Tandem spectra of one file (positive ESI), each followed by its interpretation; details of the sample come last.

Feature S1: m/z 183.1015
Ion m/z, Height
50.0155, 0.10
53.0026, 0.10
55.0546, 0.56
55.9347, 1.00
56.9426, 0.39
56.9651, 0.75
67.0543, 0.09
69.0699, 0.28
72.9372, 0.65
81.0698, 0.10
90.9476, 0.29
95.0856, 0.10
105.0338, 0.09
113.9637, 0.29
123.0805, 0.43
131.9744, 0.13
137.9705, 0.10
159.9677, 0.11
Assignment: Best ion formula, uncertain: C10H15O3+. Much of the strong signal is not assigned to this ion. Elutes at 473 s.

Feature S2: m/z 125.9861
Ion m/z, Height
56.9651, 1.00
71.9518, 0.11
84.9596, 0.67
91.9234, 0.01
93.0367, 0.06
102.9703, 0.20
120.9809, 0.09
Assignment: Reads as inorganic or metal-containing ion. Elutes at 475 s.

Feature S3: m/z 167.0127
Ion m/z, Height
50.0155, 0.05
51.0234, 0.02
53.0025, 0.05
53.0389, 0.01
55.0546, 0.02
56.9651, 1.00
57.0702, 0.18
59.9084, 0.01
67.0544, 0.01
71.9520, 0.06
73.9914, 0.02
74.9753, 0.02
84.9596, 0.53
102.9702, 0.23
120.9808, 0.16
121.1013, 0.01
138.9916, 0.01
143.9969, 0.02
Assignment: Reads as inorganic or metal-containing ion. Elutes at 475 s.

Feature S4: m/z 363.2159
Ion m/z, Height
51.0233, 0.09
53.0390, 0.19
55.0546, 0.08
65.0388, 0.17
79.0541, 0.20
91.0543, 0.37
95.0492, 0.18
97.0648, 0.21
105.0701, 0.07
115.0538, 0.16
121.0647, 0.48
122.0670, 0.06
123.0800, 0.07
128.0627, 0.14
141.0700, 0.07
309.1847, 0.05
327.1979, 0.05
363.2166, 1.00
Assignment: [M+H]+ of C21H30O5; a weak lead is 18-hydroxycorticosterone, CC12CCC(=O)C=C1CCC1C2C(O)CC2(CO)C(C(=O)CO)CCC12 or something close to it. Elutes at 475 s.
Assigned peaks: 51.0233 C4H3+; 53.0390 C4H5+; 55.0546 C4H7+; 65.0388 C5H5+; 79.0541 C6H7+; 91.0543 C7H7+; 95.0492 C6H7O+; 97.0648 C6H9O+; 105.0701 C8H9+; 115.0538 C9H7+; 121.0647 C8H9O+; 123.0800 C8H11O+; 128.0627 C10H8+•; 141.0700 C11H9+; 309.1847 C21H25O2+ loss of 3 H2O; 363.2166 C21H31O5+ precursor
Ranked candidates for C21H30O5 [M+H]+: Hydrocortisone, CC12CCC(=O)C=C1CCC1C2C(O)CC2(C)C1CCC2(O)C(=O)CO: 30%; 18-hydroxycorticosterone, CC12CCC(=O)C=C1CCC1C2C(O)CC2(CO)C(C(=O)CO)CCC12: 17%; CC12CCC(=O)C=C1CCC1C2C(O)CC23COC(O)(CO)C2CCC13: 6%; CC12CCC(=O)C=C1CCC1C2C(O)CC2(C)C1CCC21OC1(O)CO: 5%; CC(=O)C1C(O)C(O)C2C3CCC4=CC(=O)CCC4(C)C3C(O)CC12C: 4%; other: 38%

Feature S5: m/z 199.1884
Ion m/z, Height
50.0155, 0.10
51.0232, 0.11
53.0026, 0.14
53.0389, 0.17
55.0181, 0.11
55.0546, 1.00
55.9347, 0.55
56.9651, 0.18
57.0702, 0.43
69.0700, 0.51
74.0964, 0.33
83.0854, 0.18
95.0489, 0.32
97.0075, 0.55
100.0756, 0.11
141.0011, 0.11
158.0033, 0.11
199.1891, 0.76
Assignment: Low-mass fragments fit 74.0964 C4H12N+. Elutes at 476 s.

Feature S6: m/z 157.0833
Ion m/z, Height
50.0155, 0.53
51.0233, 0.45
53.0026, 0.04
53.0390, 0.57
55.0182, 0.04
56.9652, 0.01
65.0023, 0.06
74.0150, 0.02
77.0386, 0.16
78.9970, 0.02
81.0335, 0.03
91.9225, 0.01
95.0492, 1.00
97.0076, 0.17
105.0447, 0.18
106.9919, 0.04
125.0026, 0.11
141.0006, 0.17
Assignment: Best ion formula, uncertain: C6H14NaO3+. This spectrum alone may not be enough to confirm it. Elutes at 476 s.

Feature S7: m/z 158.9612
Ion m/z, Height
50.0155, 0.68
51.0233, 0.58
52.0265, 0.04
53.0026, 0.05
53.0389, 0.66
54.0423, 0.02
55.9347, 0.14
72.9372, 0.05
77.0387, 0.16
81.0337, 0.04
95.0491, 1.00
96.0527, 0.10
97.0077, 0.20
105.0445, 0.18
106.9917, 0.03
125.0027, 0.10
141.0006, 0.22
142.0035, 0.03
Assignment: Unknown. Elutes at 477 s.

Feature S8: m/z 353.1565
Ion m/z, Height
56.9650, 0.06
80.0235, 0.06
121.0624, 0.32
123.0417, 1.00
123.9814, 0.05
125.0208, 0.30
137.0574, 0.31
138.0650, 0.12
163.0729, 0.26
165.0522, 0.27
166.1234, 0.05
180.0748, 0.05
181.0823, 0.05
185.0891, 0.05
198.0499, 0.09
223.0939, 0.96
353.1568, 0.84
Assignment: Best ion formula, uncertain: C16H26NaO7+. Elutes at 477 s.
Assigned peaks: 121.0624 C6H10NaO+; 123.0417 C5H8NaO2+; 125.0208 C4H6NaO3+; 137.0574 C6H10NaO2+; 163.0729 C8H12NaO2+ loss of C8H14O5; 165.0522 C7H10NaO3+ loss of C9H16O4; 223.0939 C10H16NaO4+ loss of C6H10O3; 353.1568 C16H26NaO7+ precursor

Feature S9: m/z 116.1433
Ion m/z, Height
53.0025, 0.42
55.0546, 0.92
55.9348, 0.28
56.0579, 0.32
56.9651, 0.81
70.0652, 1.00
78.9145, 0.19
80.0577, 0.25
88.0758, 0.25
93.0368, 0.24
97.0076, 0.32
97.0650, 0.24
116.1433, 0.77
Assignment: Not annotated. Elutes at 478 s.

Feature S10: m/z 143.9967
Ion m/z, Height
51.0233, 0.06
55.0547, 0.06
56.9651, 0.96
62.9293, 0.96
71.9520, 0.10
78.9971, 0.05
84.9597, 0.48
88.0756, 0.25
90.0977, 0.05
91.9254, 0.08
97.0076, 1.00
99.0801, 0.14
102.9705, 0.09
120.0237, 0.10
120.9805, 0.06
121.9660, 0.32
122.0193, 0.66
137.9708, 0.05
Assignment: Reads as inorganic or metal-containing ion. This scan alone may not settle the call. Elutes at 479 s.

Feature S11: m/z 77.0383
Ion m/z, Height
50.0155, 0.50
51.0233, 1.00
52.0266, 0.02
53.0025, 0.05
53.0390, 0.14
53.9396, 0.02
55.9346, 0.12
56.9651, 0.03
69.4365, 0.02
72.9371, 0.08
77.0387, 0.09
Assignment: Best ion formula, uncertain: C6H5+. Elutes at 481 s.
Assigned peaks: 50.0155 C4H2+•; 51.0233 C4H3+ loss of C2H2; 77.0387 C6H5+ precursor

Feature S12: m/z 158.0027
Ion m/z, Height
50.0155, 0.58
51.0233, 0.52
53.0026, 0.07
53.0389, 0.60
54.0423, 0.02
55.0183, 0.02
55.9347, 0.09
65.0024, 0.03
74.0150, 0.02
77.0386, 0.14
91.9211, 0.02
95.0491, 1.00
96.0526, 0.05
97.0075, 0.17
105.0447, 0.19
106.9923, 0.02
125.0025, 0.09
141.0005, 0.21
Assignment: Unassigned. Elutes at 482 s.

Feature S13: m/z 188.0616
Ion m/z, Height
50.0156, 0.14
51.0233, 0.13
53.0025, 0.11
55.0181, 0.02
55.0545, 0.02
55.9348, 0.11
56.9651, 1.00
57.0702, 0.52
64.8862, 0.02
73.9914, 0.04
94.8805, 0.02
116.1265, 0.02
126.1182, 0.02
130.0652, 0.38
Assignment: Unknown. Elutes at 482 s.

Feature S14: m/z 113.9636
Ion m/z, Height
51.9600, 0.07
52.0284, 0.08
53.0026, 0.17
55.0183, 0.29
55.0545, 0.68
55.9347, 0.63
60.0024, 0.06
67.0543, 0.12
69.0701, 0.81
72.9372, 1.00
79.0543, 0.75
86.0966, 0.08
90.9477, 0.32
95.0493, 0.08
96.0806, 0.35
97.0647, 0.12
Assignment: Probably not a sample metabolite as such: iron adduct ion, FeC2H4NO+. Elutes at 483 s.

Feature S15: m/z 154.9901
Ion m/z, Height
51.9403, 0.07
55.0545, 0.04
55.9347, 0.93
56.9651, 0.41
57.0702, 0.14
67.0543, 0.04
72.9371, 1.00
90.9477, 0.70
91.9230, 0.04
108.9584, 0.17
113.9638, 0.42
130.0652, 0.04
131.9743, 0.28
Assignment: Reads as inorganic or metal-containing ion. Elutes at 483 s.

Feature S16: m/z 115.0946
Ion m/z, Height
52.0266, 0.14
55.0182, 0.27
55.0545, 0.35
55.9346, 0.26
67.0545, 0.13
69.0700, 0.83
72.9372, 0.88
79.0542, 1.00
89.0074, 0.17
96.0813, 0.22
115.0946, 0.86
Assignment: Tentatively Caprolactam, OC1=NCCCCC1 (C6H11NO, [M+H]+). What was isolated is the M+1 isotope of that ion. Elutes at 485 s.

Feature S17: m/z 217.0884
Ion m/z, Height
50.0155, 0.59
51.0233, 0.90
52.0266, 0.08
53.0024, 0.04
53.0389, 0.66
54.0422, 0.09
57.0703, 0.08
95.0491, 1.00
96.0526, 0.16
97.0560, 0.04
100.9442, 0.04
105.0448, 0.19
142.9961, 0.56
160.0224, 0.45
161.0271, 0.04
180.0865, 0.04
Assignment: Candidate ion formulas, none certain: C10H17O3S+ (score 0.52, explains 55%). If C10H17O3S+: fragments: 95.0491 C6H7O+, 57.0703 C4H9+, 53.0389 C4H5+, 53.0024 C3HO+, 51.0233 C4H3+. Elutes at 485 s.

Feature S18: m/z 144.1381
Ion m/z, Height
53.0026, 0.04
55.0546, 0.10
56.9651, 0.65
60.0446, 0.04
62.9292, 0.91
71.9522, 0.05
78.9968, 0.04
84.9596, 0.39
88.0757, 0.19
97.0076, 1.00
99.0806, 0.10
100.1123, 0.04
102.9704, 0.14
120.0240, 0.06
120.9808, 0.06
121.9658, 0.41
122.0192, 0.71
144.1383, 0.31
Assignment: Ion C8H18NO+, likely [M+H]+ of C8H17NO; structure open. Much of the strong signal is not assigned to this ion. Elutes at 486 s.

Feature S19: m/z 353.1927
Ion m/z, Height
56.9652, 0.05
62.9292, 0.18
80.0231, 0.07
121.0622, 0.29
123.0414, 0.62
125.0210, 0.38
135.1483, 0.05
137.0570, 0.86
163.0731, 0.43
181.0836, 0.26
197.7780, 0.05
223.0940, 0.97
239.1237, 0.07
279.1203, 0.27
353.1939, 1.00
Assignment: Ion C17H30NaO6+, likely [M+Na]+ of C17H30O6; structure open. Elutes at 488 s.
Assigned peaks: 121.0622 C6H10NaO+; 123.0414 C5H8NaO2+; 125.0210 C4H6NaO3+; 137.0570 C6H10NaO2+; 163.0731 C8H12NaO2+ loss of C9H18O4; 181.0836 C8H14NaO3+ loss of C9H16O3; 223.0940 C10H16NaO4+ loss of C7H14O2; 279.1203 C13H20NaO5+ loss of C4H10O; 353.1939 C17H30NaO6+ precursor

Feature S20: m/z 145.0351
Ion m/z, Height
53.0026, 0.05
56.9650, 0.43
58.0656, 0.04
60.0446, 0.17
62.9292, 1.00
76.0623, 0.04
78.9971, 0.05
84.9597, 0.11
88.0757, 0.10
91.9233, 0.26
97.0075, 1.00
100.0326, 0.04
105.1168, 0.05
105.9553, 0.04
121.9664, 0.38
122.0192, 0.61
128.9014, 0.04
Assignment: Not annotated. Elutes at 488 s.

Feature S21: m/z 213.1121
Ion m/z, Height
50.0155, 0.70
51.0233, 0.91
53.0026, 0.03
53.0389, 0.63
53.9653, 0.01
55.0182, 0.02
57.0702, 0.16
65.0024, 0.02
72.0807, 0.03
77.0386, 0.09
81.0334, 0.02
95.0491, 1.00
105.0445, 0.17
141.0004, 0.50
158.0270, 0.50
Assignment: Best ion formula, uncertain: C11H17O4+. Another ion of the same compound would help confirm this. Elutes at 489 s.
Assigned peaks: 50.0155 C4H2+•; 51.0233 C4H3+ loss of C7H14O4; 53.0389 C4H5+ loss of C7H12O4; 57.0702 C4H9+ loss of C7H8O4; 77.0386 C6H5+ loss of C5H12O4; 95.0491 C6H7O+ loss of C5H10O3

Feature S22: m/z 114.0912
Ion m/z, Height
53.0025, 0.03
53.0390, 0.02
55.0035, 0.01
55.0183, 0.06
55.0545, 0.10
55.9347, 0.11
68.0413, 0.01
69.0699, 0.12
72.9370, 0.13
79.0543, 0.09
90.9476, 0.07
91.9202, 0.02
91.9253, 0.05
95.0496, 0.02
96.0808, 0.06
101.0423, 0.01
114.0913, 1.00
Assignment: Ion formula C6H12NO+; adduct and structure open. Elutes at 489 s.
Assigned peaks: 53.0025 C3HO+ loss of C3H11N; 53.0390 C4H5+ loss of C2H7NO; 55.0183 C3H3O+ loss of C3H9N; 55.0545 C4H7+ loss of C2H5NO; 69.0699 C5H9+ loss of CH3NO; 79.0543 C6H7+ loss of H2O + NH3; 96.0808 C6H10N+ loss of H2O; 114.0913 C6H12NO+ precursor

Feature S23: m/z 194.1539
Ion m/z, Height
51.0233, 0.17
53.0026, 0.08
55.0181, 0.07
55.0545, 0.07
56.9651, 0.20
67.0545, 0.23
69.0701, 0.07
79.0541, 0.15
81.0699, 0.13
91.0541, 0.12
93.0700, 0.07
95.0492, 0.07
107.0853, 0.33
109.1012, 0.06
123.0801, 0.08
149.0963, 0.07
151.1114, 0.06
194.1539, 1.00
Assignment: Best ion formula, uncertain: C12H20NO+. Elutes at 490 s.
Assigned peaks: 51.0233 C4H3+ loss of C8H17NO; 53.0026 C3HO+ loss of C9H19N; 55.0181 C3H3O+ loss of C9H17N; 55.0545 C4H7+ loss of C8H13NO; 67.0545 C5H7+ loss of C7H13NO; 69.0701 C5H9+ loss of C7H11NO; 79.0541 C6H7+ loss of C6H13NO; 81.0699 C6H9+ loss of C6H11NO; 91.0541 C7H7+ loss of C5H13NO; 93.0700 C7H9+ loss of C5H11NO; 95.0492 C6H7O+ loss of C6H13N; 107.0853 C8H11+ loss of C4H9NO; 109.1012 C8H13+ loss of C4H7NO; 123.0801 C8H11O+ loss of C4H9N; 149.0963 C10H13O+ loss of C2H7N; 151.1114 C10H15O+ loss of C2H5N; 194.1539 C12H20NO+ precursor

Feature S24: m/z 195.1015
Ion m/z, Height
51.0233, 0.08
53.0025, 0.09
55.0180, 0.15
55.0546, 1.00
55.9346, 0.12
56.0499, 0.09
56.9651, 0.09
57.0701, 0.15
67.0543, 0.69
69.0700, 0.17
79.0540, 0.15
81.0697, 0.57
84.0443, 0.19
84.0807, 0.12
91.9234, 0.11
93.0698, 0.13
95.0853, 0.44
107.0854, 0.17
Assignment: Low-mass fragments fit 107.0854 C8H11+, 95.0853 C7H11+, 93.0698 C7H9+, 84.0807 C5H10N+, 81.0697 C6H9+, 79.0540 C6H7+, 69.0700 C5H9+, 67.0543 C5H7+, 57.0701 C4H9+, 56.0499 C3H6N+, 55.0546 C4H7+, 55.0180 C3H3O+, 51.0233 C4H3+. Elutes at 491 s.

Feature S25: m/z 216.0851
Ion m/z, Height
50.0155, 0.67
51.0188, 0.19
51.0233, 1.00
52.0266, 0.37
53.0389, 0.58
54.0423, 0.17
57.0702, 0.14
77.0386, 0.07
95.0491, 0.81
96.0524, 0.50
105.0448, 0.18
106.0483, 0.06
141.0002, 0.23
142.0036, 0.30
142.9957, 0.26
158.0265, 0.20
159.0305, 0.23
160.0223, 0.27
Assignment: Mass differences fit C4H8 to 160.0223. Low-mass fragments fit 105.0448 C6H5N2+, 95.0491 C6H7O+, 77.0386 C6H5+, 57.0702 C4H9+, 53.0389 C4H5+, 51.0233 C4H3+. Elutes at 491 s.

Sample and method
Organism or sample type: Homo sapiens
Mass spectrometer: Q Exactive
Clinical group: first episode psychosis
Material: plasma
Study: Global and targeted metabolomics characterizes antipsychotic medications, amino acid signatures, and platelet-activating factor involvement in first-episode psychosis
